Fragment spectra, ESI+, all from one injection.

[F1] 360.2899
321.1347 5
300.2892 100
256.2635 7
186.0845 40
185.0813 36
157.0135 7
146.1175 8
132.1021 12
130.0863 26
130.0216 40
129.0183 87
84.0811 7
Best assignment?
By mass alone: 157.0135 C6H5O5+, 146.1175 C7H16NO2+, 132.1021 C6H14NO2+, 130.0863 C6H12NO2+, 129.0183 C5H5O4+, 84.0811 C5H10N+. It comes off at 529 s.

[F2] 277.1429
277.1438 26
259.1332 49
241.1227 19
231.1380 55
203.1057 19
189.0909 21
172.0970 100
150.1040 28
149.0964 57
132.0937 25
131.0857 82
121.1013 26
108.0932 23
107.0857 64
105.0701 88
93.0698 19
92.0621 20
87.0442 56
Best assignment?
By mass alone: 149.0964 C10H13O+, 131.0857 C10H11+, 121.1013 C9H13+, 107.0857 C8H11+, 105.0701 C8H9+, 93.0698 C7H9+, 87.0442 C4H7O2+. It comes off at 545 s.

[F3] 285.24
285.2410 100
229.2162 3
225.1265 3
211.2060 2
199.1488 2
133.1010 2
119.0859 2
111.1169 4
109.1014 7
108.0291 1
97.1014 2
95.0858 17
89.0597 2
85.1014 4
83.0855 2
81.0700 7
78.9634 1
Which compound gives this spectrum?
By mass alone: 85.1014 C6H13+, 83.0855 C6H11+, 81.0700 C6H9+. It comes off at 573 s.

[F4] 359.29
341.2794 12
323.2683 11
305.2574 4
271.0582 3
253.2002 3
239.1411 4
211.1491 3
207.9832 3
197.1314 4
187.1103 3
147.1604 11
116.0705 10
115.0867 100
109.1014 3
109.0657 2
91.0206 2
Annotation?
By mass alone: 147.1604 C6H19N4+, 116.0705 C5H10NO2+, 115.0867 C5H11N2O+. It comes off at 501 s.

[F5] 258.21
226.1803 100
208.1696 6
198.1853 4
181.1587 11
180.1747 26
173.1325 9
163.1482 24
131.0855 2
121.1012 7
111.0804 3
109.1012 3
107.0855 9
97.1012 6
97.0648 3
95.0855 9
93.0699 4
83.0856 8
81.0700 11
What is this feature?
No annotation. It comes off at 548 s.

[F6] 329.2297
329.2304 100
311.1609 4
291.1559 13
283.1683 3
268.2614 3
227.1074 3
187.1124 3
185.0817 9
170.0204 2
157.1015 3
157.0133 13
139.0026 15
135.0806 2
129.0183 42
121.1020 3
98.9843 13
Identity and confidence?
By mass alone: 157.1015 C12H13+, 129.0183 C5H5O4+. It comes off at 573 s.

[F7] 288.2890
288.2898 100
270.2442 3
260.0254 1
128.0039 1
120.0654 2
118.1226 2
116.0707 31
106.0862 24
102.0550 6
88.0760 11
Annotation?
By mass alone: 118.1226 C6H16NO+, 106.0862 C4H12NO2+, 88.0760 C4H10NO+. It comes off at 536 s.

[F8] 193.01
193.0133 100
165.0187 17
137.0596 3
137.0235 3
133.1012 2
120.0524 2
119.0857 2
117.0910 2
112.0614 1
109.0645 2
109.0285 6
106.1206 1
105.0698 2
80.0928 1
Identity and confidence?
By mass alone: 109.0285 C6H5O2+. It comes off at 561 s.

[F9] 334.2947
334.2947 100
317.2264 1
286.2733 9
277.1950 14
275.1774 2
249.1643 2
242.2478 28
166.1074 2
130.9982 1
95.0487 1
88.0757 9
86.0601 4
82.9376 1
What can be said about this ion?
By mass alone: 88.0757 C4H10NO+, 86.0601 C4H8NO+. It comes off at 526 s.

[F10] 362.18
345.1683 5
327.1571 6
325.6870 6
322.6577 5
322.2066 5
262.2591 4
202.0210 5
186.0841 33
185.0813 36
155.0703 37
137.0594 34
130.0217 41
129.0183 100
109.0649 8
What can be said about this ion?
By mass alone: 155.0703 C8H11O3+, 109.0649 C7H9O+. It comes off at 488 s.

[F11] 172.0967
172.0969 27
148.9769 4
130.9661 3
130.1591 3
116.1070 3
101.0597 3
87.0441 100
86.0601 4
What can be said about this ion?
By mass alone: 87.0441 C4H7O2+. It comes off at 502 s.

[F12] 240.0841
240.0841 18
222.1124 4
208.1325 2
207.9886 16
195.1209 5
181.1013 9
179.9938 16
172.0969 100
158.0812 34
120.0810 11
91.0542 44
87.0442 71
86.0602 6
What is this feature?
By mass alone: 172.0969 C8H14NO3+, 158.0812 C7H12NO3+, 87.0442 C4H7O2+, 86.0602 C4H8NO+. It comes off at 547 s.

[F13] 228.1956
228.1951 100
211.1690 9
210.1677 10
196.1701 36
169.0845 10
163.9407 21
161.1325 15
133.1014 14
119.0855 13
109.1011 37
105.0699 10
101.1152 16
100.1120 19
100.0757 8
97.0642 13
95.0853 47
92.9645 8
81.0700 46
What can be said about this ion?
By mass alone: 109.1011 C8H13+, 100.1120 C6H14N+, 100.0757 C5H10NO+, 95.0853 C7H11+, 81.0700 C6H9+. It comes off at 517 s.

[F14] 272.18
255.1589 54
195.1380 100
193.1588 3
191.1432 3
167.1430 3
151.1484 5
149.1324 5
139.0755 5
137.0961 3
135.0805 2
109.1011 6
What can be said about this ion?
By mass alone: 151.1484 C11H19+, 149.1324 C11H17+, 109.1011 C8H13+. It comes off at 506 s.

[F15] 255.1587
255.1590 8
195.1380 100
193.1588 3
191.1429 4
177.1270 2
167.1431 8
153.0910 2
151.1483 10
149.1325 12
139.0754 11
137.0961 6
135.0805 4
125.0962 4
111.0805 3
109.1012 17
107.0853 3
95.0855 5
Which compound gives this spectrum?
By mass alone: 167.1431 C11H19O+, 151.1483 C11H19+, 149.1325 C11H17+, 137.0961 C9H13O+, 109.1012 C8H13+. It comes off at 506 s.

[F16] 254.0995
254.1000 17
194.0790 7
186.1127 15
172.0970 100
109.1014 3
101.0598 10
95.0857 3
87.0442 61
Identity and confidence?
By mass alone: 172.0970 C8H14NO3+, 101.0598 C5H9O2+, 87.0442 C4H7O2+. It comes off at 560 s.

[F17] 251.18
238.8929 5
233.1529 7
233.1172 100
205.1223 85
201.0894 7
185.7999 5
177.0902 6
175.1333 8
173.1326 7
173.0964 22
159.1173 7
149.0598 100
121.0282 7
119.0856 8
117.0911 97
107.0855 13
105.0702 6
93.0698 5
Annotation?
By mass alone: 173.1326 C13H17+, 159.1173 C12H15+, 119.0856 C9H11+, 117.0911 C6H13O2+, 107.0855 C8H11+, 105.0702 C8H9+, 93.0698 C7H9+. It comes off at 481 s.

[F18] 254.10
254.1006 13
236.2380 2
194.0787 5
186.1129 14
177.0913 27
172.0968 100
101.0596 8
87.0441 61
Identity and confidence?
By mass alone: 172.0968 C8H14NO3+, 101.0596 C5H9O2+, 87.0441 C4H7O2+. It comes off at 499 s.

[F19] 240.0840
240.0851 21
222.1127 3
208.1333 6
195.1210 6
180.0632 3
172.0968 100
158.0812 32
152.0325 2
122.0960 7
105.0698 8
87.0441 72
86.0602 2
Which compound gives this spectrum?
By mass alone: 172.0968 C8H14NO3+, 158.0812 C7H12NO3+, 87.0441 C4H7O2+. It comes off at 504 s.

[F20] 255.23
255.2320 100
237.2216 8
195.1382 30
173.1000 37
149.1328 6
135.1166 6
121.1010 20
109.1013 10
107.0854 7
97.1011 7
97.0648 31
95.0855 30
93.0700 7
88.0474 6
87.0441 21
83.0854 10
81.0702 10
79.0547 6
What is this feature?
By mass alone: 109.1013 C8H13+, 97.1011 C7H13+, 97.0648 C6H9O+, 95.0855 C7H11+, 87.0441 C4H7O2+, 83.0854 C6H11+. It comes off at 546 s.

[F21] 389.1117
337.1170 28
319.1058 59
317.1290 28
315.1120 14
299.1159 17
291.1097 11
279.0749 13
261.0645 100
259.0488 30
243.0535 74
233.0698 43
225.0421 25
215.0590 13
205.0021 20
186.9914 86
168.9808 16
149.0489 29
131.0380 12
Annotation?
No annotation. It comes off at 515 s.

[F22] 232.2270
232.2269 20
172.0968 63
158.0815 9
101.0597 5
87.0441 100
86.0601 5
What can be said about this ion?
No annotation. It comes off at 482 s.

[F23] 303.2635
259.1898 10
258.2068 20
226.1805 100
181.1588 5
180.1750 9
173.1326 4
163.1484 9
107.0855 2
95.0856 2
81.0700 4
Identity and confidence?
Not annotated. It comes off at 550 s.

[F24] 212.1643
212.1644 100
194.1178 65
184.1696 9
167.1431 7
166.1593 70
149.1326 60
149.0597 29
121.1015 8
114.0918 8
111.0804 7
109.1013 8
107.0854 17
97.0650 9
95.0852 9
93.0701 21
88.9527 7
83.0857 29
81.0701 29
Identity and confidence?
By mass alone: 167.1431 C11H19O+, 166.1593 C11H20N+, 149.1326 C11H17+, 121.1015 C9H13+, 114.0918 C6H12NO+, 111.0804 C7H11O+, 109.1013 C8H13+, 107.0854 C8H11+, 97.0650 C6H9O+, 95.0852 C7H11+, 93.0701 C7H9+, 83.0857 C6H11+, 81.0701 C6H9+. It comes off at 500 s.

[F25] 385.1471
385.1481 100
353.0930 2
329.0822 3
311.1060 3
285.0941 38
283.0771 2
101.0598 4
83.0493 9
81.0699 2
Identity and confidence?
By mass alone: 101.0598 C5H9O2+, 83.0493 C5H7O+, 81.0699 C6H9+. It comes off at 502 s.

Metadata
Source given for the study: environmental samples
MS platform: Q Exactive
Preparation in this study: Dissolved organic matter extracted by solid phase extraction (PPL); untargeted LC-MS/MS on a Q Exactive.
Sample metadata: material: coral reef dissolved organic matter (PPL extract); setting: coral reef incubation experiment; extract: solid phase extraction PPL
Dataset: Coral reef DOM - REACTOME Hawaii 2017
Keywords: Coral, Incubation, Marine DOM
